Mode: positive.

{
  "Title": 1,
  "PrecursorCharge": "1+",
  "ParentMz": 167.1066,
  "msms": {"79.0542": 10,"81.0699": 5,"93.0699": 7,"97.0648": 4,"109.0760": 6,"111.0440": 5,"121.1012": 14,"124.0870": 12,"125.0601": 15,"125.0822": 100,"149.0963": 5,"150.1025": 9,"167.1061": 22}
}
Ion C10H15O2+, likely [M+H]+ of C10H14O2; structure open. Some main peaks are unassigned, so the spectrum may be mixed. It comes off at 11.6 min.

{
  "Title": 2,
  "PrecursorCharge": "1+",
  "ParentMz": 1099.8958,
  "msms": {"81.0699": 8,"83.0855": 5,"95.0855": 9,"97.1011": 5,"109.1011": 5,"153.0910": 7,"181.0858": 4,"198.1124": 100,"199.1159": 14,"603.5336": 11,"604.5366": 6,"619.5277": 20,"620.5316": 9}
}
Small ions: 153.0910 C9H13O2+, 97.1011 C7H13+, 95.0855 C7H11+, 83.0855 C6H11+, 81.0699 C6H9+. It comes off at 11.9 min.

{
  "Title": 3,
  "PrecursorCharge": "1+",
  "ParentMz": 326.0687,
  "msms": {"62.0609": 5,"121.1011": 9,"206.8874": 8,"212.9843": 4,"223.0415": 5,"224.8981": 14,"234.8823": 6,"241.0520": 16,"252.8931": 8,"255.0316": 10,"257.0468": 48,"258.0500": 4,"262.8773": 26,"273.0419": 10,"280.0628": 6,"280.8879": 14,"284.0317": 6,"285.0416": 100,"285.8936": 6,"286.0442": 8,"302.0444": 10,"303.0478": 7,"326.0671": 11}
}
Probably not a sample metabolite as such: iron adduct ion, FeC13H20NO5+. (p = 0.72). It comes off at 12.5 min.

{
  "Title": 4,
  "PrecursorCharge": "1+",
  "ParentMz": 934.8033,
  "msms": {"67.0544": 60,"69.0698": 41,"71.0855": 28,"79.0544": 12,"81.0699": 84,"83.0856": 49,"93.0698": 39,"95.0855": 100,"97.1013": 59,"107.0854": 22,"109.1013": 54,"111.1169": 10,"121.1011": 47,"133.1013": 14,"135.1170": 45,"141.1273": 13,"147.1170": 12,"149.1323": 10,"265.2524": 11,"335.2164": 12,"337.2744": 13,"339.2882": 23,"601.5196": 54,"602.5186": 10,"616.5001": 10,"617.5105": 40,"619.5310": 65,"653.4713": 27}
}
Small ions: 149.1323 C11H17+, 147.1170 C11H15+, 141.1273 C9H17O+, 135.1170 C10H15+, 133.1013 C10H13+, 111.1169 C8H15+, 109.1013 C8H13+, 107.0854 C8H11+, 97.1013 C7H13+, 95.0855 C7H11+, 93.0698 C7H9+, 83.0856 C6H11+, 81.0699 C6H9+, 79.0544 C6H7+, 71.0855 C5H11+, 69.0698 C5H9+, 67.0544 C5H7+. It comes off at 11.2 min.

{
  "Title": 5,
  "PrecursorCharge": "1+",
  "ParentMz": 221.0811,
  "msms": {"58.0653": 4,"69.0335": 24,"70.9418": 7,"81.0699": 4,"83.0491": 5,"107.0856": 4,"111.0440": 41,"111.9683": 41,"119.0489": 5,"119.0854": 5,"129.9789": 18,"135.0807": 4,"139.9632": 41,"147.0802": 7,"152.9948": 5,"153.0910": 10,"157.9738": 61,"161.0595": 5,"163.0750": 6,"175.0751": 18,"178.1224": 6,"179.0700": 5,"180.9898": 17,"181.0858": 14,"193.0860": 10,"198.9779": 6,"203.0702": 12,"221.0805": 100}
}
Ion formula C12H13O4+; adduct and structure open. This scan alone may not settle the call. It comes off at 12.5 min.

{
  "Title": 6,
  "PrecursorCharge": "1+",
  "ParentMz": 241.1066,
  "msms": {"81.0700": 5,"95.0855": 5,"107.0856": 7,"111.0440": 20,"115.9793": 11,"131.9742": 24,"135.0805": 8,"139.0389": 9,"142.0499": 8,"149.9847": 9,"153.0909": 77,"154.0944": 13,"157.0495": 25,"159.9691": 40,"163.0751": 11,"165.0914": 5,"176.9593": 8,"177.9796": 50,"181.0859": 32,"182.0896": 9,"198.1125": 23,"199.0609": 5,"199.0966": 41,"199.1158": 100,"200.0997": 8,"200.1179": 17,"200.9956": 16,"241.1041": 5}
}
Ion formula probably C12H17O5+. This spectrum alone may not be enough to confirm it. Some main peaks are unassigned, so the spectrum may be mixed. It comes off at 12.5 min.

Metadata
Organism or sample type: Alternaria
Instrument: Q Exactive
Method: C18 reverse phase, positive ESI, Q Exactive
Time: 3 weeks
Material: fungal culture extract
Extract: ethyl acetate
Title: Chemical and Genetic Fungal Diversity
Keywords: LCMS, ALTERNARIA
Accession: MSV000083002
